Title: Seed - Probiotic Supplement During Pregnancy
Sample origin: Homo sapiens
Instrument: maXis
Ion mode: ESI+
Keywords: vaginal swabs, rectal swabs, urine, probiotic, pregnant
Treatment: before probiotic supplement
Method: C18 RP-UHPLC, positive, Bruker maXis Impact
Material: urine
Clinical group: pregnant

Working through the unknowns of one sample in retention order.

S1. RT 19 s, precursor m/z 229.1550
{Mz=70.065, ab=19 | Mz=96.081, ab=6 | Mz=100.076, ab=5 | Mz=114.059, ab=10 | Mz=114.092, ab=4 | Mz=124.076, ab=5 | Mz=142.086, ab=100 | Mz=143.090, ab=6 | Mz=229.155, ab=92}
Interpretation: Tentatively Tmap, CC(C(=O)N1CCCC1C(=O)[O-])[N+](C)(C)C (C11H21N2O3, [M]+).
Peaks:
- 70.065 = C4H8N+
- 96.081 = C6H10N+
- 100.076 = C5H10NO+
- 114.092 = C6H12NO+
- 124.076 = C7H10NO+
- 142.086 = C7H12NO2+
- 229.155 = C11H21N2O3+ (precursor)
Possible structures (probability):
- Tmap, CC(C(=O)N1CCCC1C(=O)[O-])[N+](C)(C)C as [M]+ 0.68
- C[N+](C)(C)CCC(=O)N1CCCC1C(=O)O as [M]+ (in silico) 0.03
- something else 0.29

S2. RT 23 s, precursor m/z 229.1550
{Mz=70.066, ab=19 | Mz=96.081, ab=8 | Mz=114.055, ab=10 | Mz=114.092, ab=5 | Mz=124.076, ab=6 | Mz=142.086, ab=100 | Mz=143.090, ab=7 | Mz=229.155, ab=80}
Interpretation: Tentatively Tmap, CC(C(=O)N1CCCC1C(=O)[O-])[N+](C)(C)C (C11H21N2O3, [M]+).
Peaks:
- 70.066 = C4H8N+
- 96.081 = C6H10N+
- 114.055 = C5H8NO2+
- 114.092 = C6H12NO+
- 124.076 = C7H10NO+
- 142.086 = C7H12NO2+
- 229.155 = C11H21N2O3+ (precursor)
Possible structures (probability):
- Tmap, CC(C(=O)N1CCCC1C(=O)[O-])[N+](C)(C)C as [M]+ 0.69
- C[N+](C)(C)CCC(=O)N1CCCC1C(=O)O as [M]+ (in silico) 0.03
- something else 0.28

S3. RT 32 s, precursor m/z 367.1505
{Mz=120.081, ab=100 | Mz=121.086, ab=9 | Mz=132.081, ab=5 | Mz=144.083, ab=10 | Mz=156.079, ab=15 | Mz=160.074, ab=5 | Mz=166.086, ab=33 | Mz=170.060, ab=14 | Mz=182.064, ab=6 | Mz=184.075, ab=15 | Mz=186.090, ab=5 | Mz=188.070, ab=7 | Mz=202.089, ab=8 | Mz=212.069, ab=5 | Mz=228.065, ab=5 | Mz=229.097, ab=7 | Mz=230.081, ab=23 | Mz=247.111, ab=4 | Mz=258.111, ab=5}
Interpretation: [M+H]+ of C17H22N2O7; a weak lead is Tryptophan 2-C-mannoside, NC(Cc1c(C2OC(CO)C(O)C(O)C2O)[nH]c2ccccc12)C(=O)O or something close to it. A better scan would help confirm this.
Peaks:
- 120.081 = C8H10N+
- 132.081 = C9H10N+
- 166.086 = C9H12NO2+
- 170.060 = C11H8NO+
- 229.097 = C13H13N2O2+
- 230.081 = C13H12NO3+
Possible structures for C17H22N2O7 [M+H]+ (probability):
- Tryptophan 2-C-mannoside, NC(Cc1c(C2OC(CO)C(O)C(O)C2O)[nH]c2ccccc12)C(=O)O 0.41
- O=C(O)C1Cc2c([nH]c3ccccc23)C(C(O)C(O)C(O)C(O)CO)N1 0.07
- 1-beta-D-Glucopyranosyl-L-tryptophan, NC(Cc1cn(C2OC(CO)C(O)C(O)C2O)c2ccccc12)C(=O)O 0.07
- something else 0.45

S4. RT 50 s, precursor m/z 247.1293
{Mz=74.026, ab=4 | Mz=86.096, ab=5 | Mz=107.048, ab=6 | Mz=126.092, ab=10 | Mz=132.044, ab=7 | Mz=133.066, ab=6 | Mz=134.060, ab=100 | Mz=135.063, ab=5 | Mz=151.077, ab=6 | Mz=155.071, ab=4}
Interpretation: Ion C10H19N2O5+, likely [M+H]+ of C10H18N2O5; structure open.
Peaks:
- 86.096 = C5H12N+
- 107.048 = C7H7O+
- 126.092 = C7H12NO+
- 132.044 = C8H6NO+
- 133.066 = C9H9O+
- 134.060 = C8H8NO+
- 151.077 = C9H11O2+
- 155.071 = C8H11O3+

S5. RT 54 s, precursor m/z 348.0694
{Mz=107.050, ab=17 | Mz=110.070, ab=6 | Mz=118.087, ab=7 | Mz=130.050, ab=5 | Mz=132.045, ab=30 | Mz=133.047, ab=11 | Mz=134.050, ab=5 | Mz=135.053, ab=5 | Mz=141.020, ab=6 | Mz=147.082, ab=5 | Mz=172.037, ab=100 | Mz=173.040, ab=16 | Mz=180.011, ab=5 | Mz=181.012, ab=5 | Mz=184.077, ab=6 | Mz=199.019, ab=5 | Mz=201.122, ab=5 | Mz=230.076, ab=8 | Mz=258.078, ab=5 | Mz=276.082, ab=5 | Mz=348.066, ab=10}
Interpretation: Ion C14H15NNaO8+, likely [M+Na]+ of C14H15NO8; structure open. Likely class: Organooxygen compounds.
Peaks:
- 107.050 = C7H7O+
- 130.050 = C5H8NO3+
- 132.045 = C8H6NO+
- 172.037 = C8H7NNaO2+
- 180.011 = C2H7NNaO7+
- 181.012 = C6H6NaO5+
- 184.077 = C12H10NO+
- 348.066 = C14H15NNaO8+ (precursor)
Possible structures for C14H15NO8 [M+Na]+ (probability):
- Dihyroxy-1H-indole glucuronide I, O=C(O)C1OC(Oc2cc3[nH]ccc3cc2O)C(O)C(O)C1O 0.05
- O=C(O)C1OC(OC2C=NOc3ccccc32)C(O)C(O)C1O (in silico) 0.05
- something else 0.90

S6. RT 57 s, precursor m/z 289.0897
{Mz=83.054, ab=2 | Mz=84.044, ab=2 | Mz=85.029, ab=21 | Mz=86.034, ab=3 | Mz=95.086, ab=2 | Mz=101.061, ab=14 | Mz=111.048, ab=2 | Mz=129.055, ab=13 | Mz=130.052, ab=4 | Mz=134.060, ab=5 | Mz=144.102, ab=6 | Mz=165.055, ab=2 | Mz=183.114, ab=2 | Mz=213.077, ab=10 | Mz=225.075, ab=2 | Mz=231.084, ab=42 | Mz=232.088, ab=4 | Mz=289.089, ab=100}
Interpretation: Small ions: 134.060 C8H8NO+, 129.055 C6H9O3+, 95.086 C7H11+, 85.029 C4H5O2+. No formula scored well. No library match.

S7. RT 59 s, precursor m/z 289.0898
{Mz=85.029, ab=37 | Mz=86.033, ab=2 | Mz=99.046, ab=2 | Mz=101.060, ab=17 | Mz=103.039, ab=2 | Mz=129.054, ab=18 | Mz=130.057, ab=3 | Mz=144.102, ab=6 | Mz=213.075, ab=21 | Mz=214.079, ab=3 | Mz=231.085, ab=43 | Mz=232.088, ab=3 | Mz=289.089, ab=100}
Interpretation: Best ion formula, uncertain: C10H18NaO8+.
Peaks:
- 85.029 = C4H5O2+
- 101.060 = C5H9O2+
- 103.039 = C4H7O3+
- 129.054 = C6H9O3+
- 213.075 = C8H14NaO5+
- 231.085 = C8H16NaO6+
- 289.089 = C10H18NaO8+ (precursor)

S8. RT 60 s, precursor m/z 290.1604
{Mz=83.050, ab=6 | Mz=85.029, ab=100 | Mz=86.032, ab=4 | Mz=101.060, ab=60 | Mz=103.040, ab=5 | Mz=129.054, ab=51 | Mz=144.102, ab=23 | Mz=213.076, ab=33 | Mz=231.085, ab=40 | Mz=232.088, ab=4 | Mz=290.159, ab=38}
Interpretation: Tentatively the lipid CAR 6:1;O2 (C13H23NO6, [M+H]+).
Peaks:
- 83.050 = C5H7O+
- 85.029 = C4H5O2+
- 101.060 = C5H9O2+
- 103.040 = C4H7O3+
- 129.054 = C6H9O3+
- 144.102 = C7H14NO2+
- 213.076 = C10H13O5+
- 290.159 = C13H24NO6+ (precursor)

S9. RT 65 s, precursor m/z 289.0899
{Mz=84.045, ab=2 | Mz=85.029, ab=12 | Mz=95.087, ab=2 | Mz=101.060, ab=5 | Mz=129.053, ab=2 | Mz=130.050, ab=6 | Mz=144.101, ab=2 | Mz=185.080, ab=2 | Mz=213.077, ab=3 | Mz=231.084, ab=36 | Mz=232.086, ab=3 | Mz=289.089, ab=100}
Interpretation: Best ion formula, uncertain: C10H18NaO8+.
Peaks:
- 85.029 = C4H5O2+
- 101.060 = C5H9O2+
- 129.053 = C4H10NaO3+
- 185.080 = C7H14NaO4+
- 213.077 = C10H13O5+
- 231.084 = C8H16NaO6+
- 289.089 = C10H18NaO8+ (precursor)

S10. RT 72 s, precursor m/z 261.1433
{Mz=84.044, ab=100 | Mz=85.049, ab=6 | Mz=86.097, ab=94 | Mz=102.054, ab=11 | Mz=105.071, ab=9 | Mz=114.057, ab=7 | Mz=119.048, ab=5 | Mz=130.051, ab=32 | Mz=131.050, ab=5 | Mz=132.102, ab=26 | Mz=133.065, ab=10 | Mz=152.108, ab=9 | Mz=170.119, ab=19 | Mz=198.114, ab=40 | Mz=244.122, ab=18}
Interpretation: Small ions: 132.102 C6H14NO2+, 86.097 C5H12N+, 84.044 C4H6NO+. Often a marker: 86.097 (leucine or isoleucine immonium), 84.044 (glutamate or glutamine fragment); isomers are possible. No formula scored well. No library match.

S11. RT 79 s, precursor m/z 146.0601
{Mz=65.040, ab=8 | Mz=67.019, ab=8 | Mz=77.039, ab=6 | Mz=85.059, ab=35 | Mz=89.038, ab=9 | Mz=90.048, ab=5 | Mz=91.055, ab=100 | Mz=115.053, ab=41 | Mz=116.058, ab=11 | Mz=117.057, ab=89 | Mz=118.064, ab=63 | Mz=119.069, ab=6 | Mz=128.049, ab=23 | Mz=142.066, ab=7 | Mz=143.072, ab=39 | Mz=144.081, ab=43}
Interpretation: Composition C9H8NO+; not identified further. Possibly formed in the source.

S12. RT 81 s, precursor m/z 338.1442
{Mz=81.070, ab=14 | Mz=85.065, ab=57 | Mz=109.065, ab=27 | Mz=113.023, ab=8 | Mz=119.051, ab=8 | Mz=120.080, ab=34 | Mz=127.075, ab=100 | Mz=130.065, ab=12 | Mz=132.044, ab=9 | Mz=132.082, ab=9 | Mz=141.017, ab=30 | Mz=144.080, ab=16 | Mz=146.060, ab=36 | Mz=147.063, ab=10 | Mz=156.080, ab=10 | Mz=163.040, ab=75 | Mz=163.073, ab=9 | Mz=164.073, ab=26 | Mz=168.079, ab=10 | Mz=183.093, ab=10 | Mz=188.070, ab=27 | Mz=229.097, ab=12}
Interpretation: Small ions: 132.044 C8H6NO+, 130.065 C9H8N+, 127.075 C7H11O2+, 113.023 C5H5O3+, 109.065 C7H9O+, 85.065 C5H9O+, 81.070 C6H9+. No formula scored well. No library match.

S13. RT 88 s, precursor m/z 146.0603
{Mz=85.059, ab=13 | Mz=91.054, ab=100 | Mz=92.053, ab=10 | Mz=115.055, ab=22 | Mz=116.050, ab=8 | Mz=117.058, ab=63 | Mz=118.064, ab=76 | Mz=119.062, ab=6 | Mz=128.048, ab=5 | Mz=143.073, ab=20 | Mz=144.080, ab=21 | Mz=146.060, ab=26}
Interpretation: Composition C9H8NO+; not identified further. Likely class: Indoles and derivatives. A better scan would help confirm this.
Peaks:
- 91.054 = C7H7+
- 116.050 = C8H6N+
- 117.058 = C8H7N+•
- 118.064 = C8H8N+
- 146.060 = C9H8NO+ (precursor)

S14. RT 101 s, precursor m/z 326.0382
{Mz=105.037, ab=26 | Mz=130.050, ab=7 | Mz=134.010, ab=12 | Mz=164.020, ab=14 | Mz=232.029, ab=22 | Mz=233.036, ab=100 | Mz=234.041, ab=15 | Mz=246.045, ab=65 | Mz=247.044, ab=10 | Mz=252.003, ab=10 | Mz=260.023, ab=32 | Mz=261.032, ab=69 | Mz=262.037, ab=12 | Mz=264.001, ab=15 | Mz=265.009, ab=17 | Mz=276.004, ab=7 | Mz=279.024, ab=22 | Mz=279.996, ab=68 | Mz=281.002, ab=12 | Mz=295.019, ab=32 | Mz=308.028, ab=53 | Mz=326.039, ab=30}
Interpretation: [M+H]+ of C11H11N5O3S2, probably Urothion, CSc1c(C(O)CO)sc2nc3nc(N)[nH]c(=O)c3nc12.
Peaks:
- 130.050 = C5H8NO3+
- 232.029 = C9H6N5OS+
- 233.036 = C9H7N5OS+•
- 246.045 = C10H8N5OS+
- 260.023 = C10H6N5O2S+
- 261.032 = C10H7N5O2S+•
- 264.001 = C9H6N5OS2+
- 265.009 = C9H7N5OS2+•
- 279.024 = C10H9N5OS2+•
- 279.996 = C9H6N5O2S2+
- 295.019 = C10H9N5O2S2+•
- 308.028 = C11H10N5O2S2+
- 326.039 = C11H12N5O3S2+ (precursor)
Possible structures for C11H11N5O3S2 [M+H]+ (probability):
- Urothion, CSc1c(C(O)CO)sc2nc3nc(N)[nH]c(=O)c3nc12 0.78
- something else 0.22

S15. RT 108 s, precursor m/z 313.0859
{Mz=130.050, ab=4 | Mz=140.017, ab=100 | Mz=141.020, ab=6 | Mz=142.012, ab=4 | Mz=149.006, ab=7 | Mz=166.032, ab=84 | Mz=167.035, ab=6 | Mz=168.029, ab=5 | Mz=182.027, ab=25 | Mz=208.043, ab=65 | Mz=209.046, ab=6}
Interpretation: [M+H]+ of C13H16N2O5S, probably Acetaminophen mercapturate, CC(=O)Nc1ccc(O)c(SCC(NC(C)=O)C(=O)O)c1. Likely class: Carboxylic acids and derivatives.
Peaks:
- 130.050 = C5H8NO3+
- 140.017 = C6H6NOS+
- 149.006 = C8H5OS+
- 166.032 = C8H8NOS+
- 168.029 = C7H6NO4+
- 182.027 = C8H8NO2S+
- 208.043 = C10H10NO2S+
Possible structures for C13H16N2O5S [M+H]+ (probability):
- Acetaminophen mercapturate, CC(=O)Nc1ccc(O)c(SCC(NC(C)=O)C(=O)O)c1 0.79
- something else 0.21

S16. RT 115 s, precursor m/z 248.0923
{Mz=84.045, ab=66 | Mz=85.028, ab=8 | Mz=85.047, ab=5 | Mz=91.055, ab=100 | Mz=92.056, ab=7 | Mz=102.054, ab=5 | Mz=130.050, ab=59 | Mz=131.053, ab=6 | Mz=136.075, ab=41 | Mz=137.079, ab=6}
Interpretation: [M+H-H2O]+ of C13H15NO5; a weak lead is N-Phenylacetylglutamic acid, O=C(O)CCC(NC(=O)Cc1ccccc1)C(=O)O or something close to it. Likely class: Carboxylic acids and derivatives.
Peaks:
- 84.045 = C4H6NO+
- 85.028 = C4H5O2+
- 91.055 = C7H7+
- 130.050 = C5H8NO3+
- 136.075 = C8H10NO+
Possible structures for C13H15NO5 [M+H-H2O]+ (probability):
- N-Phenylacetylglutamic acid, O=C(O)CCC(NC(=O)Cc1ccccc1)C(=O)O 0.44
- something else 0.56

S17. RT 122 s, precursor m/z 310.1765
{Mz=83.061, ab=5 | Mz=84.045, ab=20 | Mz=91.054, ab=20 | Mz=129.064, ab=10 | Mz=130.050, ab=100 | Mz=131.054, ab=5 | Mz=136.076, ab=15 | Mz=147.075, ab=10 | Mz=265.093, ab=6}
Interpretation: Best ion formula, uncertain: C15H24N3O4+. The call may need more than this one scan.
Peaks:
- 83.061 = C4H7N2+
- 84.045 = C4H6NO+
- 91.054 = C7H7+
- 130.050 = C5H8NO3+
- 136.076 = C8H10NO+
Possible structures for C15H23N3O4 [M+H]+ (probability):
- Pro-Pro-Pro, O=C(O)C1CCCN1C(=O)C1CCCN1C(=O)C1CCCN1 0.41
- something else 0.59

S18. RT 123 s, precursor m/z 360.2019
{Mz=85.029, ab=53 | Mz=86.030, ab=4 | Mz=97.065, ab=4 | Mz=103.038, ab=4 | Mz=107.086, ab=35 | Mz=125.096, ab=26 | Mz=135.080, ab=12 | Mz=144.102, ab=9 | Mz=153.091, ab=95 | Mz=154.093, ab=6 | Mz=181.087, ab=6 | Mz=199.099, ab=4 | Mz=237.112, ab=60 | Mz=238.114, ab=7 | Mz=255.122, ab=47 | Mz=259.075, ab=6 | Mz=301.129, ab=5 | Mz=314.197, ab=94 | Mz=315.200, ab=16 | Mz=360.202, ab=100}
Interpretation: Ion C17H30NO7+, likely [M+H]+ of C17H29NO7; structure open. Likely class: Fatty Acyls.
Peaks:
- 85.029 = C4H5O2+
- 97.065 = C6H9O+
- 107.086 = C8H11+
- 125.096 = C8H13O+
- 135.080 = C9H11O+
- 144.102 = C7H14NO2+
- 153.091 = C9H13O2+
- 181.087 = C10H13O3+
- 255.122 = C13H19O5+
- 301.129 = C14H21O7+
- 314.197 = C16H28NO5+
- 360.202 = C17H30NO7+ (precursor)

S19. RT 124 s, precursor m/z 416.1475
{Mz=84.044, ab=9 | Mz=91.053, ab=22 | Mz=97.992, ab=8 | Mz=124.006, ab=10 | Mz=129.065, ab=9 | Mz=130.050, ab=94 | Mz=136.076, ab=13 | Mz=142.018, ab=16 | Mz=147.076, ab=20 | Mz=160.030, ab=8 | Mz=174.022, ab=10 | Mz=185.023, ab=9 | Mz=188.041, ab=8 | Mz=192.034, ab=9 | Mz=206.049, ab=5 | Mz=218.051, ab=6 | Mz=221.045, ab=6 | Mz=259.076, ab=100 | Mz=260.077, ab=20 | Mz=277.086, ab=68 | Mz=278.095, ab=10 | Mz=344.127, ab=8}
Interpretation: Small ions: 147.076 C5H11N2O3+, 136.076 C8H10NO+, 130.050 C5H8NO3+, 84.044 C4H6NO+. No formula scored well. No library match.

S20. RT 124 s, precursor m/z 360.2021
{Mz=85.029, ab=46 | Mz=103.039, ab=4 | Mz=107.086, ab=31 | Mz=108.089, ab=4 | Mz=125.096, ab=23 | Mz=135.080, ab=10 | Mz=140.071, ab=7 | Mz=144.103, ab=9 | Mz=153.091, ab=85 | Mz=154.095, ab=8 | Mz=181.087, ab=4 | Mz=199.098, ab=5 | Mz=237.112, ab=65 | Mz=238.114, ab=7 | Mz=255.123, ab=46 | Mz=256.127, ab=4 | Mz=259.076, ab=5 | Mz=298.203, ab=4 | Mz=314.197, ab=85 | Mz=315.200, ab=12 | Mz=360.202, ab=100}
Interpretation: Ion C17H30NO7+, likely [M+H]+ of C17H29NO7; structure open. Likely class: Fatty Acyls.
Peaks:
- 85.029 = C4H5O2+
- 103.039 = C4H7O3+
- 107.086 = C8H11+
- 125.096 = C8H13O+
- 135.080 = C9H11O+
- 140.071 = C7H10NO2+
- 144.103 = C7H14NO2+
- 153.091 = C9H13O2+
- 255.123 = C13H19O5+
- 298.203 = C16H28NO4+
- 314.197 = C16H28NO5+
- 360.202 = C17H30NO7+ (precursor)

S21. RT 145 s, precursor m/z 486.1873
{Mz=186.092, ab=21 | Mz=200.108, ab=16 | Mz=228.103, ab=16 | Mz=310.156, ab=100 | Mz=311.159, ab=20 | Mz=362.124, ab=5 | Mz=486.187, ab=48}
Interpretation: [M+H]+ of C24H27N3O8; a weak lead is Cc1nccn1CC1CCc2c(c3cccc(OC4OC(C(=O)O)C(O)C(O)C4O)c3n2C)C1=O or something close to it. Likely class: Indoles and derivatives.
Peaks:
- 186.092 = C12H12NO+
- 200.108 = C13H14NO+
- 228.103 = C14H14NO2+
- 310.156 = C18H20N3O2+
- 362.124 = C18H20NO7+
- 486.187 = C24H28N3O8+ (precursor)
Possible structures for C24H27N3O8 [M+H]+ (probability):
- Cc1nccn1CC1CCc2c(c3cccc(OC4OC(C(=O)O)C(O)C(O)C4O)c3n2C)C1=O 0.61
- something else 0.39

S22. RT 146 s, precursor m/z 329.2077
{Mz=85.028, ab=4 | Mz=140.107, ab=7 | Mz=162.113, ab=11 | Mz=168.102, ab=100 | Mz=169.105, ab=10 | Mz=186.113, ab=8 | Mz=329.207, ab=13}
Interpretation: Ion C16H29N2O5+, likely [M+H]+ of C16H28N2O5; structure open.
Peaks:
- 85.028 = C4H5O2+
- 140.107 = C8H14NO+
- 162.113 = C7H16NO3+
- 168.102 = C9H14NO2+
- 186.113 = C9H16NO3+
- 329.207 = C16H29N2O5+ (precursor)
Possible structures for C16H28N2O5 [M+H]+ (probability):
- C[N+](C)(C)CC(CC(=O)[O-])OC(=O)CCC(=O)N1CCCCC1 (in silico) 0.18
- something else 0.82
